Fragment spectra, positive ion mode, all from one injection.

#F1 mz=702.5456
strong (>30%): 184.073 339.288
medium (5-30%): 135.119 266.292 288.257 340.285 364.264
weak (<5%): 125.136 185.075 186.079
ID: Best ion formula, uncertain: C39H77NO7P+. Likely class: Glycerophospholipids. This scan alone may not settle the call. Confidence 0.90. Retention 5.8 min.
Fragment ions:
364.264 C25H34NO+
340.285 C20H38NO3+
339.288 C21H39O3+

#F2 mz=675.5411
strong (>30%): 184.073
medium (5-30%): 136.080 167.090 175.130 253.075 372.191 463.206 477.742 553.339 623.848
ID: Ion C37H76N2O6P+, likely [M+H]+ of C37H75N2O6P; structure open. Likely class: Sphingolipids. Confidence 0.85. Retention 5.8 min.

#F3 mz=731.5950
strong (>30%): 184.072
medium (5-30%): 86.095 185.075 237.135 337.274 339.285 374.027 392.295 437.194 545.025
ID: Low-mass fragments fit 86.095 C5H12N+. No formula scored well. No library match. Retention 5.7 min.

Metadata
Organism: Homo sapiens
Mass spectrometer: maXis
This injection: method: Bruker maXis Impact II, C18 reversed-phase LC-MS/MS; clinical group: cystic fibrosis; material: sputum; extract: ethyl acetate and methanol
Project: Longitudinal CF Sputum Samples
MassIVE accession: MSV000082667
